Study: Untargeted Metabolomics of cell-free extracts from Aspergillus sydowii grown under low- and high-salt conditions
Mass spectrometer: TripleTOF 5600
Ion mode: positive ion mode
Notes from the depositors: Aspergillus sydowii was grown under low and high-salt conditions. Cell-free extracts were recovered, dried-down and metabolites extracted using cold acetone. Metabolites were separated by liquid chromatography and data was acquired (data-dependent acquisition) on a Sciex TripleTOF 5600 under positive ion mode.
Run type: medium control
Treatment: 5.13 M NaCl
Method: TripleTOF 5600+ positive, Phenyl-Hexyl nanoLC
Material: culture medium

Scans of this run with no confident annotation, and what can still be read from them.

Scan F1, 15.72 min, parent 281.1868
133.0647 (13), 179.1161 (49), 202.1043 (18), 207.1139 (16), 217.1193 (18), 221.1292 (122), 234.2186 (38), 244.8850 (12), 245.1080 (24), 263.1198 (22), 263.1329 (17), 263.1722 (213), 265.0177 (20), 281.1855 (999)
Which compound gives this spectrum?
Tentative composition C15H25N2O3+.

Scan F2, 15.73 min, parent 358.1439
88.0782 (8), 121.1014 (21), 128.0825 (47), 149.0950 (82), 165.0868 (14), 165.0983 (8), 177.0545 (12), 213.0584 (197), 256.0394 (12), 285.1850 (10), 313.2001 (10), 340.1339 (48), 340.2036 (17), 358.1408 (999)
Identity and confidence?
Tentative formulas, best first: C15H24N3O5S+, score 0.32. Mass differences fit H2O to 340.1339. Low-mass fragments fit 121.1014 C9H13+.

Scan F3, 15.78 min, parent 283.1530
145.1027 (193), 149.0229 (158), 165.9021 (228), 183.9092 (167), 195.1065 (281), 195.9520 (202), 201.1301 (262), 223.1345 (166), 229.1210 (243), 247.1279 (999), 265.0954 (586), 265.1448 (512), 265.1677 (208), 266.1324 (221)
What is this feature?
Ion C15H23O5+, likely [M+H]+ of C15H22O5; structure open.

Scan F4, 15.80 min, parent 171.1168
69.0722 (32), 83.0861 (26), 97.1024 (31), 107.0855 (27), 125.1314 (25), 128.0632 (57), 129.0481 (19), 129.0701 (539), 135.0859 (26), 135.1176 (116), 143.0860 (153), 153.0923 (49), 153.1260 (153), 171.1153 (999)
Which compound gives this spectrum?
Tentative formulas, best first: C13H15+, score 0.92. Assuming C13H15+: peaks explained: 143.0860 C11H11+, 129.0701 C10H9+, 107.0855 C8H11+, 83.0861 C6H11+. Mass differences fit C2H4 to 143.0860, C3H6 to 129.0701.

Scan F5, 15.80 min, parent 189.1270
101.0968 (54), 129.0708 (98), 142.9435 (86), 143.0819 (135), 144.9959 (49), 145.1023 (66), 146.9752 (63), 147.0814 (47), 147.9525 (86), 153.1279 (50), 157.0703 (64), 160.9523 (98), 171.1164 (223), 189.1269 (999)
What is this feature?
Ion C13H17O+, likely [M+H]+ of C13H16O; structure open.

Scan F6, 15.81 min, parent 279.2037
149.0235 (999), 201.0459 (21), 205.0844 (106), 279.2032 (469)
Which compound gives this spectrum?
Composition C14H28N2NaO2+; not identified further. Another ion of the same compound would help confirm this.

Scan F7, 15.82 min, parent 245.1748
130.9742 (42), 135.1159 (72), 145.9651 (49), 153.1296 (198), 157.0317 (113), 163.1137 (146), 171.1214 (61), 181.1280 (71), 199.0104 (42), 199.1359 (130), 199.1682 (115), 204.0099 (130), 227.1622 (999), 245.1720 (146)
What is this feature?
Tentative composition C13H25O4+. Another ion of the same compound would help confirm this.

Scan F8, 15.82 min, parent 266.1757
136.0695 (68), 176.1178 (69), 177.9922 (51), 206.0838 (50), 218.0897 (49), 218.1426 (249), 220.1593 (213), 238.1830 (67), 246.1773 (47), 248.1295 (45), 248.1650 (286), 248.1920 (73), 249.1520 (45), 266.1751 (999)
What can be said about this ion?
Tentative composition C15H24NO3+.

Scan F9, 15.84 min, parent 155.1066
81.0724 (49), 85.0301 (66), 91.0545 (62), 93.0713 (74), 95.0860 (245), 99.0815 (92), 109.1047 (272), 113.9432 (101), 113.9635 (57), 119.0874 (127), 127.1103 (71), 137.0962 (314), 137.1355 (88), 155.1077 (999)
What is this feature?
Ion C9H15O2+, likely [M+H]+ of C9H14O2; structure open.
Candidates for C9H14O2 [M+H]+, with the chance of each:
  5-pent-1-enyloxolan-2-one, CCCC=CC1CCC(=O)O1 0.13
  5-(3-methylbut-1-enyl)oxolan-2-one, CC(C)C=CC1CCC(=O)O1 0.04
  something else 0.83
Peak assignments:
  85.0301 = C4H5O2+ (C5H10 lost)
  91.0545 = C7H7+ (C2H8O2 lost)
  93.0713 = C7H9+ (C2H6O2 lost)
  95.0860 = C7H11+ (C2H4O2 lost)
  99.0815 = C6H11O+ (C3H4O lost)
  119.0874 = C9H11+ (2 H2O lost)
  137.0962 = C9H13O+ (H2O lost)
  155.1077 = C9H15O2+ precursor

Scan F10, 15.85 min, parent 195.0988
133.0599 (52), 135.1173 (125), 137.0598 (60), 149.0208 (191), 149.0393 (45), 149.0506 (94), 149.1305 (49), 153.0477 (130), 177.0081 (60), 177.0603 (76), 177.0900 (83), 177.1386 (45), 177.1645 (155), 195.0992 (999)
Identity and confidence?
Composition C9H16NaO3+; not identified further. Another ion of the same compound would help confirm this.

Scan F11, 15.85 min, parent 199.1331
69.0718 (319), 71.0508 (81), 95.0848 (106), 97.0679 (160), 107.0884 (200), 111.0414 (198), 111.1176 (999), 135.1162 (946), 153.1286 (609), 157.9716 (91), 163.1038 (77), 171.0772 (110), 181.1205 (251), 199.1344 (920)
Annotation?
Tentative composition C11H19O3+. Another ion of the same compound would help confirm this.
Peak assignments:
  71.0508 = C4H7O+ (C7H12O2 lost)
  95.0848 = C7H11+ (C4H8O3 lost)
  111.1176 = C8H15+ (C3H4O3 lost)
  135.1162 = C10H15+ (CH2O2 + H2O lost)
  153.1286 = C10H17O+ (CH2O2 lost)
  199.1344 = C11H19O3+ precursor

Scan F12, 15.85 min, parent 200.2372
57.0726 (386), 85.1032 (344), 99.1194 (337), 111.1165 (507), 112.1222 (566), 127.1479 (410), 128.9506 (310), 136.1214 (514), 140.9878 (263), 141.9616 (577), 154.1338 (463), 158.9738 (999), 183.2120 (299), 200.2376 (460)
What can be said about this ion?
Tentative composition C13H30N+. Some main peaks are unassigned, so the spectrum may be mixed.

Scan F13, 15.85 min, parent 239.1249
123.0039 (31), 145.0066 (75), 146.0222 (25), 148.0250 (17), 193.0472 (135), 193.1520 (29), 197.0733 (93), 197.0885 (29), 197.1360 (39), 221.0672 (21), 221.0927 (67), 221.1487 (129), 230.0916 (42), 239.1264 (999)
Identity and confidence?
Composition C11H20NaO4+; not identified further. Another ion of the same compound would help confirm this.

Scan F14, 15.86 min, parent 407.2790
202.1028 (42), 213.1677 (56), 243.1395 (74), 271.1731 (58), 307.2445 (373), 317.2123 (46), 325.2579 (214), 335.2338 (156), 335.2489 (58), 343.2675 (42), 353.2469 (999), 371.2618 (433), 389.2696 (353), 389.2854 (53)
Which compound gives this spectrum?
Likely 3-alpha-7-beta-12-keto, CC(CCC(=O)O)C1CCC2C3C(O)CC4CC(O)CCC4(C)C3CC(=O)C12C or a close isomer (C24H38O5, [M+H]+). Class: Steroids and steroid derivatives.
Candidates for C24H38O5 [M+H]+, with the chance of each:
  3-alpha-7-beta-12-keto, CC(CCC(=O)O)C1CCC2C3C(O)CC4CC(O)CCC4(C)C3CC(=O)C12C 0.35
  something else 0.65
Peak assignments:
  307.2445 = C23H31+ (CH8O5 lost)
  317.2123 = C20H29O3+ (C4H10O2 lost)
  353.2469 = C24H33O2+ (3 H2O lost)
  371.2618 = C24H35O3+ (2 H2O lost)
  389.2696 = C24H37O4+ (H2O lost)

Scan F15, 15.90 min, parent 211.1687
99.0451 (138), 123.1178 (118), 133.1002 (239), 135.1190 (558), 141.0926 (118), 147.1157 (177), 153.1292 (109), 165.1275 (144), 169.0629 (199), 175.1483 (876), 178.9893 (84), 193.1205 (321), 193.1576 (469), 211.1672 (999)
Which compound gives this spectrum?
Tentative composition C13H23O2+.
Candidates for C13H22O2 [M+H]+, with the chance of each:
  2,5,5,8a-tetramethyl-2,3,4,8-tetrahydrochromen-4a-ol, CC1CCC2(O)C(C)(C)C=CCC2(C)O1 0.08
  CC1CCC2(O1)C(C)(C)CCC1OC12C 0.06
  2,5,5,8a-tetramethyl-2,3,4,6-tetrahydrochromen-4a-ol, CC1CCC2(O)C(C)(C)CC=CC2(C)O1 0.04
  something else 0.82
Peak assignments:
  99.0451 = C5H7O2+ (C8H16 lost)
  123.1178 = C9H15+ (C4H8O2 lost)
  133.1002 = C10H13+ (C3H10O2 lost)
  141.0926 = C8H13O2+ (C5H10 lost)
  147.1157 = C11H15+ (C2H8O2 lost)
  153.1292 = C10H17O+ (C3H6O lost)
  165.1275 = C11H17O+ (C2H6O lost)
  175.1483 = C13H19+ (2 H2O lost)
  193.1576 = C13H21O+ (H2O lost)

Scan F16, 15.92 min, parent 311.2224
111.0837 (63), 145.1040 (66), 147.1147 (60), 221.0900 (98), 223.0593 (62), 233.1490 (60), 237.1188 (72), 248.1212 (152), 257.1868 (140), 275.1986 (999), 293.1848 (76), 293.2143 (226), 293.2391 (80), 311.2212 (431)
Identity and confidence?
Ion C18H31O4+, likely [M+H]+ of C18H30O4; structure open.
Peak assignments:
  275.1986 = C18H27O2+ (2 H2O lost)
  293.2143 = C18H29O3+ (H2O lost)
  311.2212 = C18H31O4+ precursor

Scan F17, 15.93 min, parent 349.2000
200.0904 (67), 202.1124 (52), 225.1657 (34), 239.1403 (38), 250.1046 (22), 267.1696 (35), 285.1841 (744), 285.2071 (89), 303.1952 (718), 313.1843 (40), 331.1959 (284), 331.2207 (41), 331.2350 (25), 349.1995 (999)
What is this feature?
Composition C20H29O5+; not identified further. A better scan would help confirm this.
Peak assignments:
  225.1657 = C17H21+ (C3H8O5 lost)
  285.1841 = C19H25O2+ (CH2O2 + H2O lost)
  303.1952 = C19H27O3+ (CH2O2 lost)
  349.1995 = C20H29O5+ precursor

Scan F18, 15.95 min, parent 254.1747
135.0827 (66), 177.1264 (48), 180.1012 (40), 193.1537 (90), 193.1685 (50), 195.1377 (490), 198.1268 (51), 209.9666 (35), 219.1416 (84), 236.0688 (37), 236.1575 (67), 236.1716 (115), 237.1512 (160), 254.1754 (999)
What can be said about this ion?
Tentative composition C14H24NO3+.
Peak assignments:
  177.1264 = C12H17O+ (C2H7NO2 lost)
  180.1012 = C10H14NO2+ (C4H10O lost)
  195.1377 = C12H19O2+ (C2H5NO lost)
  237.1512 = C14H21O3+ (NH3 lost)
  254.1754 = C14H24NO3+ precursor

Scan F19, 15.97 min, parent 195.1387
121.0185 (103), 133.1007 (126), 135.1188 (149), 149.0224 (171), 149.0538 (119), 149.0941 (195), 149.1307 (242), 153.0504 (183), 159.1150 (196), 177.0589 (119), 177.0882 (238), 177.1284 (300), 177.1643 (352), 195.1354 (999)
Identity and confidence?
Mass differences fit H2O to 177.1284, C2H4O2 to 135.1188.

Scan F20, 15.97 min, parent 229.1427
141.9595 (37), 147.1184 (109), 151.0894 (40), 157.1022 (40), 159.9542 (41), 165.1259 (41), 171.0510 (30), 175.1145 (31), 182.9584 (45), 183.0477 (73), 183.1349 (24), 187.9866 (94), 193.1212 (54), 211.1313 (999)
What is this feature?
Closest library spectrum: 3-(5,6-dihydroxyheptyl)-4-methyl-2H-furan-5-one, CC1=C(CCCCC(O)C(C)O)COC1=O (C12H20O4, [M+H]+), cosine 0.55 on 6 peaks; too weak to name it. Tentative formulas, best first: C12H21O4+, score 0.92. The first would be C12H20O4 as [M+H]+. Assuming C12H21O4+: peaks explained: 211.1313 C12H19O3+, 193.1212 C12H17O2+, 157.1022 C12H13+, 147.1184 C11H15+. Mass differences fit H2O to 211.1313.

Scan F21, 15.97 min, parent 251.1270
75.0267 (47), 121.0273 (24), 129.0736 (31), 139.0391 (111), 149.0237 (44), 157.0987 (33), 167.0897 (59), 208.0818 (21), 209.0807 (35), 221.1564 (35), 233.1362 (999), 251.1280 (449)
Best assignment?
Tentative composition C12H20NaO4+. Another ion of the same compound would help confirm this.

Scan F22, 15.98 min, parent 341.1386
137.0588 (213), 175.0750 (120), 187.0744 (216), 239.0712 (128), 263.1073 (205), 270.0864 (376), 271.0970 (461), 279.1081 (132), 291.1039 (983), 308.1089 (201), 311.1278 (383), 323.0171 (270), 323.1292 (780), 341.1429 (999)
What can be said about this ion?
Tentative formulas, best first: C12H25N2O7S+, score 0.27. Mass differences fit H2O to 323.1292, CH2O to 311.1278.

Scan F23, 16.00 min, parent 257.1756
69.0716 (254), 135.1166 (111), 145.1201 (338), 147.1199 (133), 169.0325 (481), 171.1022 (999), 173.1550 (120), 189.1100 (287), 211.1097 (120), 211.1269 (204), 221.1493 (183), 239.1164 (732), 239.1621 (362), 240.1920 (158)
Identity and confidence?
Low-mass fragments fit 69.0716 C5H9+.

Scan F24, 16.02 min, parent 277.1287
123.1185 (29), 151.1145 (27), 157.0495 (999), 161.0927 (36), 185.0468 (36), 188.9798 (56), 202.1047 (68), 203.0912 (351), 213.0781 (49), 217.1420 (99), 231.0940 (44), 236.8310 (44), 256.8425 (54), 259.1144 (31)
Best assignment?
Tentative formulas, best first: C13H17N4O3+, score 0.14.

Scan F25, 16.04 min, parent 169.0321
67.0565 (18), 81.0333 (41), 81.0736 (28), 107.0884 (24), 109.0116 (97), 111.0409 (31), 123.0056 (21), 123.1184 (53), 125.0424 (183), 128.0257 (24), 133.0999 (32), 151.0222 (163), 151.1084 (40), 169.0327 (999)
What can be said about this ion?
Tentative composition C8H9O2S+. This spectrum alone may not be enough to confirm it.
Peak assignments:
  81.0333 = C5H5O+ (C3H4OS lost)
  109.0116 = C6H5S+ (C2H4O2 lost)
  125.0424 = C7H9S+ (CO2 lost)
  151.0222 = C8H7OS+ (H2O lost)
  169.0327 = C8H9O2S+ precursor

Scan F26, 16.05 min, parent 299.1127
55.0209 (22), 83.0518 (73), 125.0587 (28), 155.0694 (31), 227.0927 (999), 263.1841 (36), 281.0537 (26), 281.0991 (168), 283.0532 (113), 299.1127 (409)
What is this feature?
[M+Na]+ of C12H20O7; best candidate, uncertain: Triethyl citrate, CCOC(=O)CC(O)(CC(=O)OCC)C(=O)OCC. Another ion of the same compound would help confirm this.
Peak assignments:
  227.0927 = C11H15O5+ (CH5NaO2 lost)
  281.0991 = C12H18NaO6+ (H2O lost)
  299.1127 = C12H20NaO7+ precursor

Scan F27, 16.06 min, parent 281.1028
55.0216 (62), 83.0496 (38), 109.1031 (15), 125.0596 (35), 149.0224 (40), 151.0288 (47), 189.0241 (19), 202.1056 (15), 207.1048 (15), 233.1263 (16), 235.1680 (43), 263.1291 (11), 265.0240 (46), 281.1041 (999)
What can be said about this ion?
Composition C14H17O6+; not identified further. Another ion of the same compound would help confirm this.

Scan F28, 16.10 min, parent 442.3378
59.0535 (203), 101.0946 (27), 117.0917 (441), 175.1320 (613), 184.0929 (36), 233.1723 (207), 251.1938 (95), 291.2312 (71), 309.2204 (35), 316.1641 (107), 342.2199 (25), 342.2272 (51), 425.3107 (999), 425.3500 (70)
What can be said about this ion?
[M+NH4]+ of C21H44O8; best candidate, uncertain: PPG (7), CC(O)COC(C)COC(C)COC(C)COC(C)COC(C)COC(C)CO. Class: Organooxygen compounds. A better scan would help confirm this.
Candidates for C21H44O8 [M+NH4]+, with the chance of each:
  PPG (7), CC(O)COC(C)COC(C)COC(C)COC(C)COC(C)COC(C)CO 0.54
  something else 0.46
Peak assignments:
  117.0917 = C6H13O2+
  175.1320 = C9H19O3+
  425.3107 = C21H45O8+ (NH3 lost)

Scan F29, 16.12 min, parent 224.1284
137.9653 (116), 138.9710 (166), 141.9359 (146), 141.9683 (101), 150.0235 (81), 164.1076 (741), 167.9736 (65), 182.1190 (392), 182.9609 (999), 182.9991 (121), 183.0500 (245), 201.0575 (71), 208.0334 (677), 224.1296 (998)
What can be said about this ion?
Tentative composition C12H18NO3+.
